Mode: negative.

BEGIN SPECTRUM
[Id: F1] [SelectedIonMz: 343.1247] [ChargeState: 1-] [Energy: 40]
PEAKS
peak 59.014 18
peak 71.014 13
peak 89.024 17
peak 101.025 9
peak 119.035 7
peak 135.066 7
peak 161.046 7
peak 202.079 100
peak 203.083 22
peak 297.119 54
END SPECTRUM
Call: Losses from the precursor: CH2O2 to 297.119. Best ion formula, uncertain: C12H23O11-. Much of the strong signal is not assigned to this ion. Elutes at 2.0 min.

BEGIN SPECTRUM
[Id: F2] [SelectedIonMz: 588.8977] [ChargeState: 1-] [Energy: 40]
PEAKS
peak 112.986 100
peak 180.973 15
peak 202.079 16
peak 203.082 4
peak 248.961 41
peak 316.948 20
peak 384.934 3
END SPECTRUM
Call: Reads as inorganic or metal-containing ion. Confidence 0.80. Elutes at 1.9 min.

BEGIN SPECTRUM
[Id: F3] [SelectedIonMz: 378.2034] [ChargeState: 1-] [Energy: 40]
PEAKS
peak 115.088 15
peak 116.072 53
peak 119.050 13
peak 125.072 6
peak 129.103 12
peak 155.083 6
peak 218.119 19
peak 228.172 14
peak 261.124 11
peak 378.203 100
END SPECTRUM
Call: [M-H]- of C19H29N3O5; probably Val-tyr-val, CC(C)C(N)C(=O)NC(Cc1ccc(O)cc1)C(=O)NC(C(=O)O)C(C)C or a near isomer. Confidence 0.83. Elutes at 1.7 min.
Possible structures for C19H29N3O5 [M-H]- (probability): Val-tyr-val, CC(C)C(N)C(=O)NC(Cc1ccc(O)cc1)C(=O)NC(C(=O)O)C(C)C: 0.83; other: 0.17

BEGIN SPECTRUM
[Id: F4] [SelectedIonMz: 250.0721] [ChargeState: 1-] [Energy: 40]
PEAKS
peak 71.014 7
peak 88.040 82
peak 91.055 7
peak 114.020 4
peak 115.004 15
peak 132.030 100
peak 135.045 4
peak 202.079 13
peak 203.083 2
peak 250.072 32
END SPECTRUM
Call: Likely Phenylacetylaspartic acid, O=C(O)CC(NC(=O)Cc1ccccc1)C(=O)O (C12H13NO5, [M-H]-). Likely class: Carboxylic acids and derivatives. Confidence 0.85. Elutes at 1.5 min.
Possible structures for C12H13NO5 [M-H]- (probability): Phenylacetylaspartic acid, O=C(O)CC(NC(=O)Cc1ccccc1)C(=O)O: 0.85; other: 0.15

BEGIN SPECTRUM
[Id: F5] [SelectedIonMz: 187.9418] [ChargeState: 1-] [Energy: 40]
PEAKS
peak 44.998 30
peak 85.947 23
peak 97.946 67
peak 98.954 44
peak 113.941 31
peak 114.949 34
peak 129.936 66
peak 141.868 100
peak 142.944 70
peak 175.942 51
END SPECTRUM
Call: Reads as inorganic or metal-containing ion. Confidence 0.80. Elutes at 1.6 min.

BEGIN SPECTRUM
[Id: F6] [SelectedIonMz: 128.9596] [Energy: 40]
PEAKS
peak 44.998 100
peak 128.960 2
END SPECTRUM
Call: Likely salt cluster ion: C2H2O4K-. This scan alone may not settle the call. Confidence 0.95. Elutes at 1.7 min.

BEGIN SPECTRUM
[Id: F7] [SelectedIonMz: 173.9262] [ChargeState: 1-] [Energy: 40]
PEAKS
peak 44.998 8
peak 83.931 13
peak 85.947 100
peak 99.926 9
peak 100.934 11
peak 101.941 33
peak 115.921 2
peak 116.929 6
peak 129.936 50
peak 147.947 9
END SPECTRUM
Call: Reads as inorganic or metal-containing ion. Confidence 0.80. Elutes at 1.3 min.

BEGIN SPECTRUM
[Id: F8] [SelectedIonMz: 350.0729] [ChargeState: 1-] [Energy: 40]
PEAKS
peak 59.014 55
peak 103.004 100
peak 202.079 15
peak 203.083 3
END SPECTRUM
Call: Low-mass fragments fit 103.004 C3H3O4-, 59.014 C2H3O2-. Formula: undetermined. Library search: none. Elutes at 1.2 min.

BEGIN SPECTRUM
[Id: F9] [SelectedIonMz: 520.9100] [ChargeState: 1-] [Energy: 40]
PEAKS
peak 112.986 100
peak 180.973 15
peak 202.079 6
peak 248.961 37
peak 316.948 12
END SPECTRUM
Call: Reads as inorganic or metal-containing ion. Confidence 0.80. Elutes at 1.9 min.

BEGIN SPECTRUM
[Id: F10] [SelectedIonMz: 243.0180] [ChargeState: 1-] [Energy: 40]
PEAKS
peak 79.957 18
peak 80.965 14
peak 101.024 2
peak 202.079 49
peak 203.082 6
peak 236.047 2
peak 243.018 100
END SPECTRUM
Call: Losses from the precursor: C6H10O5 to 80.965. Likely formula C6H12O8S ([M-H]-, ion C6H11O8S-). Elutes at 2.0 min.

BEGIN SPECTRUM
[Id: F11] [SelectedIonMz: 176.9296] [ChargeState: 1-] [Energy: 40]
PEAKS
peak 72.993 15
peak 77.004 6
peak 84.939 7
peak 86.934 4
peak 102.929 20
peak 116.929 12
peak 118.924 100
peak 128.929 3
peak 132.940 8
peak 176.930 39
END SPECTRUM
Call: Reads as inorganic or metal-containing ion. Confidence 0.80. Elutes at 1.3 min.

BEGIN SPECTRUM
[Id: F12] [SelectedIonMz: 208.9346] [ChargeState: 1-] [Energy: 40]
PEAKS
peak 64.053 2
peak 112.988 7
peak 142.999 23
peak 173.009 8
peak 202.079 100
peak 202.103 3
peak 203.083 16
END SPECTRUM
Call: Formula: undetermined. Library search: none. Elutes at 1.6 min.

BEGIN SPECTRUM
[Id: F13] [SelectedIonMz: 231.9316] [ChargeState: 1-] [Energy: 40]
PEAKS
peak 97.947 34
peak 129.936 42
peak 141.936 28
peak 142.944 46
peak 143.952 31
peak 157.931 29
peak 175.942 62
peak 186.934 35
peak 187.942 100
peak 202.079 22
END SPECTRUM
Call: Reads as inorganic or metal-containing ion. Confidence 0.80. Elutes at 1.6 min.

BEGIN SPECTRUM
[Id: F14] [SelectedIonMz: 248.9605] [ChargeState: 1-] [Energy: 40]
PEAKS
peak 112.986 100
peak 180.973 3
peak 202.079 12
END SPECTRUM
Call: Reads as inorganic or metal-containing ion. Confidence 0.65. Elutes at 1.9 min.

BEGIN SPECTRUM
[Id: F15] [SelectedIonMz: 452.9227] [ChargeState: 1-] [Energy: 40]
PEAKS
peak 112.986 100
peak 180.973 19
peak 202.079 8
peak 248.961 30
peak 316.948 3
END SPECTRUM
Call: Reads as inorganic or metal-containing ion. Confidence 0.80. Elutes at 1.9 min.

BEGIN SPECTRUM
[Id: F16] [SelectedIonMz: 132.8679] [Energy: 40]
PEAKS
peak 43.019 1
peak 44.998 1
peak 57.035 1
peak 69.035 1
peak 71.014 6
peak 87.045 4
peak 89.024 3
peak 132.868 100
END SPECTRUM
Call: Formula: undetermined. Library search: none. Elutes at 1.9 min.

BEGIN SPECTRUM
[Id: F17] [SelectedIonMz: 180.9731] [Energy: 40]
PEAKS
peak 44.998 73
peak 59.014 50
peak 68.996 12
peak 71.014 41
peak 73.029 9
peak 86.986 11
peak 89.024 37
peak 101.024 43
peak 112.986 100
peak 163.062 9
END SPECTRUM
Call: Likely Trifluoroacetic acid, O=C(O)C(F)(F)F (C2HF3O2, [M-H+HCOONa]-). Likely class: Carboxylic acids and derivatives. Another ion of the same compound would help confirm this. Confidence 0.71. Elutes at 1.9 min.

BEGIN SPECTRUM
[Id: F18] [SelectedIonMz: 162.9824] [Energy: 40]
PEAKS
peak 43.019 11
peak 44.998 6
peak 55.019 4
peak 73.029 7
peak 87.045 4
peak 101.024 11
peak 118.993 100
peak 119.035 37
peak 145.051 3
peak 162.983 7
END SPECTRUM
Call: Losses from the precursor: CO2 to 118.993. Likely PFPrA, O=C(O)C(F)(F)C(F)(F)F (C3HF5O2, [M-H]-). Likely class: Alkyl halides. Confidence 0.77. The spectrum may be mixed. Elutes at 2.0 min.
Possible structures for C3HF5O2 [M-H]- (probability): PFPrA, O=C(O)C(F)(F)C(F)(F)F: 0.77; other: 0.23

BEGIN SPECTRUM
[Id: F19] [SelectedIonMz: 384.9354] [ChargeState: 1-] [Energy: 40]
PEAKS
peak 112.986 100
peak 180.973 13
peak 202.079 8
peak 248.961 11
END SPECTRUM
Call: Likely salt cluster ion: C6O6F9Na2-. Confidence 0.96. Elutes at 1.9 min.

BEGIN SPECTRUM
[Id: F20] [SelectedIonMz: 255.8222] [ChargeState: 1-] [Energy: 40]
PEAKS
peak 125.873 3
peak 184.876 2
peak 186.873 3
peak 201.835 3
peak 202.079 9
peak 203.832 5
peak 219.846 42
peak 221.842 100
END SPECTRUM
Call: Reads as inorganic or metal-containing ion. Confidence 0.80. Elutes at 1.6 min.

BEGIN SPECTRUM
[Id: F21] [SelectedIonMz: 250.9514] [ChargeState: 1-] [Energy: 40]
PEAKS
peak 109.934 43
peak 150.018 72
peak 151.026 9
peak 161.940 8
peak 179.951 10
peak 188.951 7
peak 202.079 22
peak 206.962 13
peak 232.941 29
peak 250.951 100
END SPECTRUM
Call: Reads as inorganic or metal-containing ion. Confidence 0.80. Elutes at 1.3 min.

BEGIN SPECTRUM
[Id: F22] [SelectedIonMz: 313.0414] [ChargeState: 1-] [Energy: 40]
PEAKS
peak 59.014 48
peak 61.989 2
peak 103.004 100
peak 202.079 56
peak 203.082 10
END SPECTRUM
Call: Low-mass fragments fit 103.004 C3H3O4-, 59.014 C2H3O2-. Formula: undetermined. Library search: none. Elutes at 1.1 min.

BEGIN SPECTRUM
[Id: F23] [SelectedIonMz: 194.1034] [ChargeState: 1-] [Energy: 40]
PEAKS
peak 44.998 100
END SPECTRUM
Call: Ion formula C7H16NO5-; adduct and structure open. This scan alone may not settle the call. Confidence 0.97. Elutes at 1.1 min.
Possible structures for C7H17NO5 [M-H]- (probability): meglumine, CNCC(O)C(O)C(O)C(O)CO: 0.12; other: 0.88

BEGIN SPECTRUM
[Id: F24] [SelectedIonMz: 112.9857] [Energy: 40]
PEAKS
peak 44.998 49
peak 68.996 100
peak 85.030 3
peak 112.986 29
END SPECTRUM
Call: Losses from the precursor: CO2 to 68.996. [M-H]- of C2HF3O2; a weak lead is Trifluoroacetic acid, O=C(O)C(F)(F)F or something close to it. Likely class: Carboxylic acids and derivatives. Confidence 0.52. Elutes at 1.9 min.
Possible structures for C2HF3O2 [M-H]- (probability): Trifluoroacetic acid, O=C(O)C(F)(F)F: 0.48; other: 0.52

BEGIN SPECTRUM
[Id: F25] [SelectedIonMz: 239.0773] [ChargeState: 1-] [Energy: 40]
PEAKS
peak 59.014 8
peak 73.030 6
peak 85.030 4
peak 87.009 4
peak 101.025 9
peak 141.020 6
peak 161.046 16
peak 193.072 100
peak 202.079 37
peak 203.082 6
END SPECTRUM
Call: Losses from the precursor: CH2O2 to 193.072. Ion formula C8H15O8-; adduct and structure open. This scan alone may not settle the call. Confidence 0.92. Elutes at 1.9 min.

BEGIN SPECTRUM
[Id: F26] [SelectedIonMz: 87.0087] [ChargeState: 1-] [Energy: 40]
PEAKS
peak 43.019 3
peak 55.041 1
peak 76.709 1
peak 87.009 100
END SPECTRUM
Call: Losses from the precursor: CO2 to 43.019. Ion formula C3H3O3-; adduct and structure open. Confidence 1.00. Elutes at 1.3 min.

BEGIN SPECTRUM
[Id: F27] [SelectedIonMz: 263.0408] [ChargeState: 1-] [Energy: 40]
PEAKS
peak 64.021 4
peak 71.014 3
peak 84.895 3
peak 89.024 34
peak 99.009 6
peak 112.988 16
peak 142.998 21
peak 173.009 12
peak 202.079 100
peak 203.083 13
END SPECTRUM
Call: Best ion formula, uncertain: C9H11O9-. Another ion of the same compound would help confirm this. Much of the strong signal is not assigned to this ion. Elutes at 1.1 min.

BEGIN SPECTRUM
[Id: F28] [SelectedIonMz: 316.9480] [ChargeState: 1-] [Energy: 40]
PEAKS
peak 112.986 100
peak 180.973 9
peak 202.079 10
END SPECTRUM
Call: Reads as inorganic or metal-containing ion. Confidence 0.80. Elutes at 1.9 min.

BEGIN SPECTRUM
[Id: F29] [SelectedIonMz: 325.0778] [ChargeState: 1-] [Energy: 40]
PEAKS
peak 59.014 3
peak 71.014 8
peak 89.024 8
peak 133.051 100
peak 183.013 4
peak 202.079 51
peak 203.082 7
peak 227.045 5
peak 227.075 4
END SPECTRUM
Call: Low-mass fragments fit 133.051 C5H9O4-, 89.024 C3H5O3-, 71.014 C3H3O2-. Formula: undetermined. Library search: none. Elutes at 1.4 min.

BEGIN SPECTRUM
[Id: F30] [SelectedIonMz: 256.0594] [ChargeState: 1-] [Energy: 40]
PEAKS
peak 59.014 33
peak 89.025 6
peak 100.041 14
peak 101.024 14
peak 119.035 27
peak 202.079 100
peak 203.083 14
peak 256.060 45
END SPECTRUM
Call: Ion formula C8H15ClNO6-; adduct and structure open. Another ion of the same compound would help confirm this. Elutes at 1.8 min.

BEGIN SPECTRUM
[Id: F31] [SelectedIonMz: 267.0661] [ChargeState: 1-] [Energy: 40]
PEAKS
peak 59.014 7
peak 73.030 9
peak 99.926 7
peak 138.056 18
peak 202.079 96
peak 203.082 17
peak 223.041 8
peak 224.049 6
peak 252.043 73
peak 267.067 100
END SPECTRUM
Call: Ion formula C16H11O4-; adduct and structure open. Elutes at 1.5 min.

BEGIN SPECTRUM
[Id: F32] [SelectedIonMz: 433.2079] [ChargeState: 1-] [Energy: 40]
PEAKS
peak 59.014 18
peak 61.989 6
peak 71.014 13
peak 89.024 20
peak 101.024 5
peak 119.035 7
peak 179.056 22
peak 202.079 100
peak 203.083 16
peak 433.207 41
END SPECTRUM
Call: Low-mass fragments fit 89.024 C3H5O3-, 71.014 C3H3O2-, 59.014 C2H3O2-. Formula: undetermined. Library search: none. Elutes at 1.2 min.

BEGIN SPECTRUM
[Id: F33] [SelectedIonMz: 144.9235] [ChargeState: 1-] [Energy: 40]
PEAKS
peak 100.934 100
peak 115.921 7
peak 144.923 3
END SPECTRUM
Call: Reads as inorganic or metal-containing ion. Confidence 0.80. Elutes at 1.4 min.

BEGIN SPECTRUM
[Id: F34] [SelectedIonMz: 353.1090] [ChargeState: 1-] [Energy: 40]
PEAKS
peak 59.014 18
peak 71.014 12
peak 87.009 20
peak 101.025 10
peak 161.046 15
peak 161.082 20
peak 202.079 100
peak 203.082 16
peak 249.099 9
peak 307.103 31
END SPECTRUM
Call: Losses from the precursor: CH2O2 to 307.103. Best ion formula, uncertain: C13H21O11-. Much of the strong signal is not assigned to this ion. Elutes at 1.2 min.

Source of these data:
Acquired on: Thermo Orbitrap Exploris 240
Sample metadata: run type: pooled QC; tissue factor: Pooled Sample; chromatography: HILIC; Acquity BEH (50 mm length × 2.1 mm i.d. 1.7 µm particle size); treatment factor: No Treatment
Dataset: Untargeted analysis of Gastrolobium bilobum
Repository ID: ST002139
